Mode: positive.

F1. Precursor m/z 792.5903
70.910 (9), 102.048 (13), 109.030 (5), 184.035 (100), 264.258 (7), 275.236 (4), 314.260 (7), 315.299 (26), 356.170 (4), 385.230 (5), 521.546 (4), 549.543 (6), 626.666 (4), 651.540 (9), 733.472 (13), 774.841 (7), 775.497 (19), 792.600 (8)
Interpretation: Ion formula probably C46H83NO7P+. Retention 3033 s.

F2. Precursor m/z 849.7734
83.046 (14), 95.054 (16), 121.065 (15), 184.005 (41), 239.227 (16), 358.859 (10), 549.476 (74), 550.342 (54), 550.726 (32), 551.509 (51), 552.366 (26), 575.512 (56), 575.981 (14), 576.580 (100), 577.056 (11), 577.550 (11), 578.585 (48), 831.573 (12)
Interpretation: No confident formula. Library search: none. Retention 3034 s.

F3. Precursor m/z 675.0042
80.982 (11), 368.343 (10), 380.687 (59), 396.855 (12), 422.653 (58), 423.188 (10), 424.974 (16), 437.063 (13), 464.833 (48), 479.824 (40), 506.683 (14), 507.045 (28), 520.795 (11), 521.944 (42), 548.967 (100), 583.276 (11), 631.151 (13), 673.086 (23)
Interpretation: Likely inorganic or metal-containing ion. (p = 0.65). Retention 3034 s.

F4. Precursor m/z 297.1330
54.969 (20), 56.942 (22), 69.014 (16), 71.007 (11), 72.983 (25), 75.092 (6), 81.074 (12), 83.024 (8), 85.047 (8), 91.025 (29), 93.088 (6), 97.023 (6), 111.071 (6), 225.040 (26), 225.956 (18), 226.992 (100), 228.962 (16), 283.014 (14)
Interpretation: No confident formula. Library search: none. Retention 3034 s.

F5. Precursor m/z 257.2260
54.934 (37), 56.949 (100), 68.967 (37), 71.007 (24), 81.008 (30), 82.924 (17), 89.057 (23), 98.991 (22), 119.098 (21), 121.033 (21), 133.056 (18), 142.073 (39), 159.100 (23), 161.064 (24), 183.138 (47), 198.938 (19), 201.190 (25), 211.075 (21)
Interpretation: No confident formula. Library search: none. Retention 3037 s.

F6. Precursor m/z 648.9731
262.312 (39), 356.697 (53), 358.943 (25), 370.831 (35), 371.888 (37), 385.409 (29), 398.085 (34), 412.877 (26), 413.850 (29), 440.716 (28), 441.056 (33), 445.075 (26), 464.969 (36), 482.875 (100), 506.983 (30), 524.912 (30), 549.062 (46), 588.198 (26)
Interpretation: Likely inorganic or metal-containing ion. (p = 0.65). Retention 3037 s.

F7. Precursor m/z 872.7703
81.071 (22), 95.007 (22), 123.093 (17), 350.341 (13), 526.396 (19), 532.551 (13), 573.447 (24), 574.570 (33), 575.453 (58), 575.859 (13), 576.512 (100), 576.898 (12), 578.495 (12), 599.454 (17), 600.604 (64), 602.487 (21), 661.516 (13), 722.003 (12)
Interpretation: The ion is C55H102NO6+. Retention 3037 s.

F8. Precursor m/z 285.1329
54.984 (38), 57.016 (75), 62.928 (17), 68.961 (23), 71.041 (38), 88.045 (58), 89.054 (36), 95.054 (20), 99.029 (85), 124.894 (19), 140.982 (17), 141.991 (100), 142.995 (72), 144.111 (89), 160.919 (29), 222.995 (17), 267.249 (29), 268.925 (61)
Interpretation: No confident formula. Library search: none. Retention 3037 s.

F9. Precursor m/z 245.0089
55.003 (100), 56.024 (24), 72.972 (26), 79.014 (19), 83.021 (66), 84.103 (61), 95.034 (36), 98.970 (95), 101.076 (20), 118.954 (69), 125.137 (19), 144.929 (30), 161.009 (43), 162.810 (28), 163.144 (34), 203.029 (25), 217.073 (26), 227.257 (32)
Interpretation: Ion formula probably C12H5O6+. May be an in-source fragment. Much of the strong signal is not assigned to this ion. Retention 3037 s.

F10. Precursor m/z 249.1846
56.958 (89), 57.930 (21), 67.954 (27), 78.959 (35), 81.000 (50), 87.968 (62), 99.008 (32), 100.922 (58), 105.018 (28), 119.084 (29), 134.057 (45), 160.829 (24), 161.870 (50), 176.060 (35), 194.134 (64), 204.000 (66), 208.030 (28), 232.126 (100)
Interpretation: No confident formula. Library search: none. Retention 3038 s.

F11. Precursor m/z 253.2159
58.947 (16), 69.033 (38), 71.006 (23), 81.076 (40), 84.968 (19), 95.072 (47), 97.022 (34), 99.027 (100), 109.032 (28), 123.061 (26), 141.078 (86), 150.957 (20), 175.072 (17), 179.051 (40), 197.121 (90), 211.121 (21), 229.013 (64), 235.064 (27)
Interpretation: No confident formula. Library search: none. Retention 3038 s.

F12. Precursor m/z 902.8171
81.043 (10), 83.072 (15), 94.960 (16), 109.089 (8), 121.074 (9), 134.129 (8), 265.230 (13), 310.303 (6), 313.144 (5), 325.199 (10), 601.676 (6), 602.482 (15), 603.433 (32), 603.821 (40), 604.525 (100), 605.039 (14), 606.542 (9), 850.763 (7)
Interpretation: The ion is C57H108NO6+. Retention 3040 s.

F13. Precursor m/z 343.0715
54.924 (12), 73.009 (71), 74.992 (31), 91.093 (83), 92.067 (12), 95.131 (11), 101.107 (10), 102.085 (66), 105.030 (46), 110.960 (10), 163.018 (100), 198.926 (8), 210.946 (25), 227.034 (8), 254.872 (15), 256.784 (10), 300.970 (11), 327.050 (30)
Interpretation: No confident formula. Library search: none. Retention 3043 s.

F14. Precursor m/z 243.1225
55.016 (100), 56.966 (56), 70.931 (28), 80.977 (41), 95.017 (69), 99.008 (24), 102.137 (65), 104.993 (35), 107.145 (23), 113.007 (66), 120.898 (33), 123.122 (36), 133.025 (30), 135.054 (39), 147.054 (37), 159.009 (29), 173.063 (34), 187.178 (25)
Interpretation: Ion formula probably C12H19O5+. This ion alone may not settle the call. Much of the strong signal is not assigned to this ion. Retention 3043 s.

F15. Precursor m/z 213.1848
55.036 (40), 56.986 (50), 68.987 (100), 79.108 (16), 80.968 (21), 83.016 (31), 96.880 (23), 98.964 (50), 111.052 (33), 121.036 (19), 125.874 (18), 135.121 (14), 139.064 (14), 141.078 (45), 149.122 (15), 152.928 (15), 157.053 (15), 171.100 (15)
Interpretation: No confident formula. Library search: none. Retention 3043 s.

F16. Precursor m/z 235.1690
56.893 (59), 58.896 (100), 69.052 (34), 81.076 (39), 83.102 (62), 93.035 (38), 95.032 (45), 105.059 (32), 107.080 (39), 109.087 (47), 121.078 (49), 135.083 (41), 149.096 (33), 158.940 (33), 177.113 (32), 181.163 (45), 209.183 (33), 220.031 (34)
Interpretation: No confident formula. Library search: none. Retention 3045 s.

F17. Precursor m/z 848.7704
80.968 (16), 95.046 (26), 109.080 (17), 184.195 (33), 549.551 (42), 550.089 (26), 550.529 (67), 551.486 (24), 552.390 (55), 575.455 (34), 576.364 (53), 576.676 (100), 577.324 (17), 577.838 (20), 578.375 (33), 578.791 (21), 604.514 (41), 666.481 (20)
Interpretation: Ion formula probably C53H102NO6+. Much of the strong signal is not assigned to this ion. Retention 3045 s.

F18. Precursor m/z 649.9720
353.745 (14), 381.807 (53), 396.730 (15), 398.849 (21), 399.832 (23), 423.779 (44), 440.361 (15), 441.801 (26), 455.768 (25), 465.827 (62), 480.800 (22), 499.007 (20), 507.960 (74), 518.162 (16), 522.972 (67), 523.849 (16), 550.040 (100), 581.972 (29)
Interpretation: Likely inorganic or metal-containing ion. (p = 0.65). Retention 3048 s.

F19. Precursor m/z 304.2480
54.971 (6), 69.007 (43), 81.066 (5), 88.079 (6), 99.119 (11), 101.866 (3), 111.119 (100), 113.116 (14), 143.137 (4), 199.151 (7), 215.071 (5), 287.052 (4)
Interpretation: Ion formula probably C16H34NO4+. This ion alone may not settle the call. Much of the strong signal is not assigned to this ion. Retention 3050 s.

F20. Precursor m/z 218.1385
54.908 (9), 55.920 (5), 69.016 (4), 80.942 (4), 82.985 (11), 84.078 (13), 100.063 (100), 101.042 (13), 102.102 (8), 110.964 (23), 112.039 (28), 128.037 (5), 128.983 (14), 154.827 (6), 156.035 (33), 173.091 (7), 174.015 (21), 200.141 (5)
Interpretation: The ion is C10H20NO4+. A better scan would help confirm this. Much of the strong signal is not assigned to this ion. Retention 3051 s.

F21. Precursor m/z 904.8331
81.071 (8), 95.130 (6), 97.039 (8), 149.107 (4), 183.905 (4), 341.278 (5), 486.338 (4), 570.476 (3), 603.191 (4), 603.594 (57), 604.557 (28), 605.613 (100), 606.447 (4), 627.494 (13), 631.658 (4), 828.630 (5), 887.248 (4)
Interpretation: Ion formula probably C57H110NO6+. Retention 3052 s.

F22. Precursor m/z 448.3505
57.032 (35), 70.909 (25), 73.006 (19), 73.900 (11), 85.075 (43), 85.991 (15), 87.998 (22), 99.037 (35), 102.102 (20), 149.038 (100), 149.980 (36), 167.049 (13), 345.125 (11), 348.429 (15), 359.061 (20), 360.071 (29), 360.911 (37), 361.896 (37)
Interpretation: No confident formula. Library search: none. Retention 3053 s.

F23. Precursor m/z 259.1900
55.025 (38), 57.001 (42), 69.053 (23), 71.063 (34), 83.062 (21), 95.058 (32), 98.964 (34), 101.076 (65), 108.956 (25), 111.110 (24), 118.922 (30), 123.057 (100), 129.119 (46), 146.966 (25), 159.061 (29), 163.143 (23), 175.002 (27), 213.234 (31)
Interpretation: No confident formula. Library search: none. Retention 3054 s.

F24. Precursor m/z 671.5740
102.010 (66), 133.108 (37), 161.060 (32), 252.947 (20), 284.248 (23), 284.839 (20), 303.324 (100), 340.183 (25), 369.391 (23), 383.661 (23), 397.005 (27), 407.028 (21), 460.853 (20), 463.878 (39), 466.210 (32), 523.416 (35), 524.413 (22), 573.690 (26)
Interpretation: Ion formula probably C45H76NaO2+. This ion alone may not settle the call. Retention 3058 s.

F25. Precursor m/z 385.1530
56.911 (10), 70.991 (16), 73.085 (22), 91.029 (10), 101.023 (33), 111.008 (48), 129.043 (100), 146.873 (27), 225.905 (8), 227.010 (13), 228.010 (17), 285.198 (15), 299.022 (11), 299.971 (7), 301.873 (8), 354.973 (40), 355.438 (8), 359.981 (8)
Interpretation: No confident formula. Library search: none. Retention 3058 s.

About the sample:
Source: Homo sapiens
MS platform: Orbitrap Eclipse
Method: MS/MS in quadrupole linear ion trap
Material: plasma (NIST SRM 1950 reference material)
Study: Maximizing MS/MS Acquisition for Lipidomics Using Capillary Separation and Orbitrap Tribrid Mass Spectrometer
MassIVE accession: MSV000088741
